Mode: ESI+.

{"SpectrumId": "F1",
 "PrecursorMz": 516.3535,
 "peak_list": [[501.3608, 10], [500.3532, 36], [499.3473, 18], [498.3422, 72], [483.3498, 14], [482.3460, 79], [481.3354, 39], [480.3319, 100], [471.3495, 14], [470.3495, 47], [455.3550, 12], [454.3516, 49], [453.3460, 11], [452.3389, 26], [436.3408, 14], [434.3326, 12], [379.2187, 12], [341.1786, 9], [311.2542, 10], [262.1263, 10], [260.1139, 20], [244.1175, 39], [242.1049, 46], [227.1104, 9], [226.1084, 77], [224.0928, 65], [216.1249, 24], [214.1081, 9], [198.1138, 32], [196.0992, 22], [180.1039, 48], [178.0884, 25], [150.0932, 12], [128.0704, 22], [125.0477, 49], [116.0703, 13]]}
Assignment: Likely formula C27H49NO8 ([M+H]+, ion C27H50NO8+). Confidence 0.75. Eluted at 436 s.
Peaks:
116.0703 C5H10NO2+
125.0477 C6H7NO2+•
128.0704 C6H10NO2+
150.0932 C9H12NO+
178.0884 C10H12NO2+
180.1039 C10H14NO2+
196.0992 C10H14NO3+
198.1138 C10H16NO3+
214.1081 C10H16NO4+
216.1249 C10H18NO4+
224.0928 C11H14NO4+
226.1084 C11H16NO4+
242.1049 C11H16NO5+
244.1175 C11H18NO5+
260.1139 C11H18NO6+
452.3389 C26H46NO5+ loss of CH2O2 + H2O
470.3495 C26H48NO6+ loss of CH2O2
480.3319 C27H46NO6+ loss of 2 H2O
498.3422 C27H48NO7+ loss of H2O
Ranked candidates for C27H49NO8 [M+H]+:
CCCCCCCCCCCCCCCC(=O)OCC1OC(O)(CN2CCCC2C(=O)O)C(O)C1O (in silico): 13%
CCCCCCCCCCCCCCCC(=O)OC1C(O)COC(O)(CN2CCCC2C(=O)O)C1O (in silico): 3%
none of these: 84%

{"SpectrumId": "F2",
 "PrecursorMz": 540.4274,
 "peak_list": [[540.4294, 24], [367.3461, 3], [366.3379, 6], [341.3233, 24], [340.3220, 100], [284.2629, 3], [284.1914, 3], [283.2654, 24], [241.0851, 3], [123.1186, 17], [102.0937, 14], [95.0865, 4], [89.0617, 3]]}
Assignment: Likely formula C31H57NO6 ([M+H]+, ion C31H58NO6+). Likely class: Fatty Acyls. Confidence 0.81. Eluted at 469 s.
Peaks:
123.1186 C9H15+
283.2654 C18H35O2+
340.3220 C21H42NO2+
366.3379 C23H44NO2+
540.4294 C31H58NO6+ precursor
Ranked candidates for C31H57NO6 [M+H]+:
CCCCCCCCCCCCCCCC(=O)OCCN1C(C)(C)CC(OC(=O)CCC(=O)O)CC1(C)C (in silico): 23%
none of these: 77%

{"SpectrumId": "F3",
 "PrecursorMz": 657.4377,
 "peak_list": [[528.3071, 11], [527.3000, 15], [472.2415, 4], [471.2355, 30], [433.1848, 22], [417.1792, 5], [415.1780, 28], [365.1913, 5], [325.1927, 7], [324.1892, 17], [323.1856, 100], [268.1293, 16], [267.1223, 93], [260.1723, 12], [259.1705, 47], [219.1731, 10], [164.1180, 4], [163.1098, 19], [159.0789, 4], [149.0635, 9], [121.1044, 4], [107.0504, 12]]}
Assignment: Likely formula C39H60O8 ([M+H]+, ion C39H61O8+). Confidence 0.78. Eluted at 519 s.
Peaks:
107.0504 C7H7O+
259.1705 C17H23O2+
267.1223 C14H19O5+
323.1856 C18H27O5+
415.1780 C23H27O7+
433.1848 C23H29O8+
527.3000 C31H43O7+
528.3071 C31H44O7+•
Ranked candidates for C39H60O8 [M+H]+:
CC(C)(C)c1cc(CCC(=O)OCC(CO)(CO)COC(=O)CCc2cc(C(C)(C)C)c(O)c(C(C)(C)C)c2)cc(C(C)(C)C)c1O: 45%
CC(C)(C)c1cc(CCC(=O)OCC(C)(COC(=O)CCc2cc(C(C)(C)C)c(O)c(C(C)(C)C)c2)C(O)O)cc(C(C)(C)C)c1O: 6%
CC(C)(C)c1cc(CCC(=O)OCOCCCOCOC(=O)CCc2cc(C(C)(C)C)c(O)c(C(C)(C)C)c2)cc(C(C)(C)C)c1O: 4%
none of these: 45%

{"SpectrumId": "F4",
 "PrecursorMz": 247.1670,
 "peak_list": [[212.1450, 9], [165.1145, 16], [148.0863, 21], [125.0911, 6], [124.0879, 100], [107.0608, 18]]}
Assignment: Best ion formula, uncertain: C12H19N6+. Confidence 0.74. Eluted at 526 s.
Peaks:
107.0608 C6H7N2+
124.0879 C6H10N3+
165.1145 C8H13N4+ loss of C4H6N2

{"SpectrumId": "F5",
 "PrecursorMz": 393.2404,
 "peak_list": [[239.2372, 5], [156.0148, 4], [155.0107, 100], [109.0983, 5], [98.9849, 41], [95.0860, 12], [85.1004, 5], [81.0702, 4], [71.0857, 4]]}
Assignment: The ion is C19H38O6P+. Likely class: Glycerophospholipids. Confidence 0.99. Eluted at 477 s.
Peaks:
71.0857 C5H11+
81.0702 C6H9+
85.1004 C6H13+
95.0860 C7H11+
98.9849 H4O4P+
155.0107 C3H8O5P+
239.2372 C16H31O+

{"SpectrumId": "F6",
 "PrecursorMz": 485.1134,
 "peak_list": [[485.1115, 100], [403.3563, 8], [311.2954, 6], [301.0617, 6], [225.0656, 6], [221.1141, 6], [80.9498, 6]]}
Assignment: The ion is C23H21F3N2NaO3S+. Another ion of the same compound would help confirm this. Eluted at 495 s.

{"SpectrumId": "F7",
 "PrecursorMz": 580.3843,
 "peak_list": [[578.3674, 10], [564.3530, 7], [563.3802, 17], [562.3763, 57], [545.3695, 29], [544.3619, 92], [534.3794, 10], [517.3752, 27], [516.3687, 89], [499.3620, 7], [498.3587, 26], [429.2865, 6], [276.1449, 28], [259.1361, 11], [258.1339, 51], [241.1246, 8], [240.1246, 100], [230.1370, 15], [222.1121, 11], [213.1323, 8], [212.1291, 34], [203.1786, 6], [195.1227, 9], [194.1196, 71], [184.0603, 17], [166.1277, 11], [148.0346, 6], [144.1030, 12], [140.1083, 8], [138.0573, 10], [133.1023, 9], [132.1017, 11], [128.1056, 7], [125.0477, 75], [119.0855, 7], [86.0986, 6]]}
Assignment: Best ion formula, uncertain: C32H54NO8+. Confidence 0.69. Eluted at 435 s.
Peaks:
119.0855 C9H11+
125.0477 C6H7NO2+•
132.1017 C6H14NO2+
133.1023 C10H13+
140.1083 C8H14NO+
144.1030 C7H14NO2+
184.0603 C8H10NO4+
194.1196 C11H16NO2+
212.1291 C11H18NO3+
222.1121 C12H16NO3+
240.1246 C12H18NO4+
241.1246 C16H17O2+
258.1339 C12H20NO5+
276.1449 C12H22NO6+
429.2865 C23H41O7+
498.3587 C31H48NO4+ loss of CH6O4
534.3794 C31H52NO6+ loss of CH2O2
562.3763 C32H52NO7+ loss of H2O
564.3530 C31H50NO8+ loss of CH4

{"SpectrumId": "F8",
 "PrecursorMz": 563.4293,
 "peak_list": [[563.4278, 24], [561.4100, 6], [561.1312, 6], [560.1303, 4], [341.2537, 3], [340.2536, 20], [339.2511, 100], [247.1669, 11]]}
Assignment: Likely formula C32H60O6 ([M+Na]+, ion C32H60NaO6+). This scan alone may not settle the call. Confidence 0.72. Eluted at 541 s.
Peaks:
247.1669 C14H24NaO2+
339.2511 C18H36NaO4+
563.4278 C32H60NaO6+ precursor

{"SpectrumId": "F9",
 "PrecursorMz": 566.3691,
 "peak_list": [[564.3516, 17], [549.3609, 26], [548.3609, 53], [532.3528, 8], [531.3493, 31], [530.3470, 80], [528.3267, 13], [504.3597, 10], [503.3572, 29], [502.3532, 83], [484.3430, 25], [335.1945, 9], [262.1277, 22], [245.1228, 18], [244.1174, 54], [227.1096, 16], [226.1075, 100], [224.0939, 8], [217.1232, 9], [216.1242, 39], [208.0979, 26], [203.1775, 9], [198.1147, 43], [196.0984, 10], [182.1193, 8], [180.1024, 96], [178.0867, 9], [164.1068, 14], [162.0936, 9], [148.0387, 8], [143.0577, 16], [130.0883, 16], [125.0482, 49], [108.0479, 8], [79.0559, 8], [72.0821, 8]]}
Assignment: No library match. Tentative formulas, best first: C29H53NNaO8+ (88% of fragment height). Losses from the precursor: H2O to 548.3609, 2 H2O to 530.3470, CH2O2 + H2O to 502.3532. By mass alone: 79.0559 C6H7+, 72.0821 C4H10N+. Eluted at 426 s.

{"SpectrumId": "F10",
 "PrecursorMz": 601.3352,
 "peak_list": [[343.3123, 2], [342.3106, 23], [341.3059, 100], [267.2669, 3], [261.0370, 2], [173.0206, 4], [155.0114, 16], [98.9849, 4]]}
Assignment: Probably LPI 18:0, C27H53O12P, as [M+H]+. Confidence 0.78. Eluted at 452 s.
Peaks:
98.9849 H4O4P+
155.0114 C3H8O5P+
341.3059 C21H41O3+

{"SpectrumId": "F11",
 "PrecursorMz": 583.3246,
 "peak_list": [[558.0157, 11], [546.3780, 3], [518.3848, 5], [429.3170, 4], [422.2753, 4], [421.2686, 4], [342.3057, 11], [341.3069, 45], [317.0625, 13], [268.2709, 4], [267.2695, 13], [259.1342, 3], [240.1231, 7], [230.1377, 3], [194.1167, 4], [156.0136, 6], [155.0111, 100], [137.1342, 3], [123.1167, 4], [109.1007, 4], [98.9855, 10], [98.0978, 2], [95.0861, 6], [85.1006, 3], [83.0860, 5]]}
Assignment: A weak lead: LPI 18:0, C27H53O12P, [M+H-H2O]+. Confidence 0.67. Eluted at 452 s.
Peaks:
83.0860 C6H11+
95.0861 C7H11+
98.9855 H4O4P+
155.0111 C3H8O5P+
267.2695 C18H35O+
341.3069 C21H41O3+

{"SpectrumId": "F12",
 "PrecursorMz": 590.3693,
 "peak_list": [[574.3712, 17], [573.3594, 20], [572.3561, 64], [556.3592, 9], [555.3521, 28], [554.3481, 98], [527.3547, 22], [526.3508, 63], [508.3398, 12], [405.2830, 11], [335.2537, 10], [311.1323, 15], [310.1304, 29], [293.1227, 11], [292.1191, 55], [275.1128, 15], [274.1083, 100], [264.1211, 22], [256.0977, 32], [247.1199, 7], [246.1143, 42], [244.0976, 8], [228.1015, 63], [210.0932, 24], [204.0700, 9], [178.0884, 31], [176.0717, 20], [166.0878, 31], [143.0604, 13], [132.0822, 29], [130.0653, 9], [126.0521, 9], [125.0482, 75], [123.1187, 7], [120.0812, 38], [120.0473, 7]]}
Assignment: Best ion formula, uncertain: C33H52NO8+. Confidence 0.67. Eluted at 442 s.
Peaks:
120.0812 C8H10N+
123.1187 C9H15+
125.0482 C6H7NO2+•
130.0653 C9H8N+
132.0822 C9H10N+
166.0878 C9H12NO2+
176.0717 C10H10NO2+
178.0884 C10H12NO2+
210.0932 C14H12NO+
228.1015 C14H14NO2+
244.0976 C14H14NO3+
246.1143 C14H16NO3+
256.0977 C15H14NO3+
274.1083 C15H16NO4+
292.1191 C15H18NO5+
310.1304 C15H20NO6+
311.1323 C22H17NO+•
508.3398 C29H48O7+•
526.3508 C29H50O8+•
554.3481 C33H48NO6+ loss of 2 H2O

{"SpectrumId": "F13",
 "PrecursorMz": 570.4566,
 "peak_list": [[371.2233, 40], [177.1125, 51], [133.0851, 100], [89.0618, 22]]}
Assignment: The ion is C29H64NO9+. This scan alone may not settle the call. Eluted at 486 s.

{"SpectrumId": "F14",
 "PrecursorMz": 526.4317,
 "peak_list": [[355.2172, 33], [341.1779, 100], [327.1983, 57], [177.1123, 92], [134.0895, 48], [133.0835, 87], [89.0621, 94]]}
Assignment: The ion is C27H60NO8+. This scan alone may not settle the call. Much of the strong signal is not assigned to this ion. Eluted at 487 s.

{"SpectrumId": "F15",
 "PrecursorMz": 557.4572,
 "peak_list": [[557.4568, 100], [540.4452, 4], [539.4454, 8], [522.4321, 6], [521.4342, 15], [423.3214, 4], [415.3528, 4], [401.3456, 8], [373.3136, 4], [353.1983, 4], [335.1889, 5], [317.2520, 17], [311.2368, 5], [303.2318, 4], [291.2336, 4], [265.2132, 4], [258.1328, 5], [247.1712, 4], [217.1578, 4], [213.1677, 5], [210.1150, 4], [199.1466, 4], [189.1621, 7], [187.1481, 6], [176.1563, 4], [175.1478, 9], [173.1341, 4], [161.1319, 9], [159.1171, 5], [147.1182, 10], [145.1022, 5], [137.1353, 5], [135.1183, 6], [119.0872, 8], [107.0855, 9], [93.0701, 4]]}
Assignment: Best ion formula, uncertain: C36H61O4+. Confidence 0.89. Eluted at 425 s.
Peaks:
93.0701 C7H9+
107.0855 C8H11+
119.0872 C9H11+
135.1183 C10H15+
145.1022 C11H13+
147.1182 C11H15+
159.1171 C12H15+
173.1341 C13H17+
175.1478 C13H19+
176.1563 C13H20+•
187.1481 C14H19+
247.1712 C16H23O2+
291.2336 C19H31O2+
303.2318 C20H31O2+
311.2368 C22H31O+
373.3136 C25H41O2+
401.3456 C27H45O2+
521.4342 C36H57O2+ loss of 2 H2O
539.4454 C36H59O3+ loss of H2O
557.4568 C36H61O4+ precursor

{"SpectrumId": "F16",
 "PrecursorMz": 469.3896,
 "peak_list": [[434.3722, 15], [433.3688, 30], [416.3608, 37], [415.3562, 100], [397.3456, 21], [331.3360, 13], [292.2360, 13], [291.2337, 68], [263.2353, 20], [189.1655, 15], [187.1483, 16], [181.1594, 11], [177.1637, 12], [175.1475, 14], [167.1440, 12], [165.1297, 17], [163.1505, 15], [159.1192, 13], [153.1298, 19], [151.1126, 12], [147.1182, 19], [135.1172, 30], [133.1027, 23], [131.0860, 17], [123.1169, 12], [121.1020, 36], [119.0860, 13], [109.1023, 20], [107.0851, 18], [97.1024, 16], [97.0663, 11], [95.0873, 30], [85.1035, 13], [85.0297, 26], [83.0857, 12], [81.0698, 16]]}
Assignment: Best ion formula, uncertain: C28H53O5+. This scan alone may not settle the call. Confidence 0.69. Eluted at 534 s.
Peaks:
81.0698 C6H9+
83.0857 C6H11+
85.0297 C4H5O2+
95.0873 C7H11+
97.0663 C6H9O+
97.1024 C7H13+
107.0851 C8H11+
109.1023 C8H13+
119.0860 C9H11+
121.1020 C9H13+
123.1169 C9H15+
131.0860 C10H11+
133.1027 C10H13+
135.1172 C10H15+
147.1182 C11H15+
151.1126 C10H15O+
167.1440 C11H19O+
177.1637 C13H21+
181.1594 C12H21O+
187.1483 C14H19+
189.1655 C14H21+
331.3360 C24H43+
397.3456 C28H45O+ loss of H8O4
415.3562 C28H47O2+ loss of 3 H2O
433.3688 C28H49O3+ loss of 2 H2O

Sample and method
Organism: Homo sapiens
Mass spectrometer: maXis
Study design: Human plasma from a cohort with HIV, AIDS and depression, plus healthy participants, was profiled to test a low-biomass untargeted metabolomics protocol. Groups are defined by health status, and extraction blanks are included.
Method: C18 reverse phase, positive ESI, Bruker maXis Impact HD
Clinical group: healthy
Extract: ethanol-water (9:1)
Material: blood plasma
Dataset: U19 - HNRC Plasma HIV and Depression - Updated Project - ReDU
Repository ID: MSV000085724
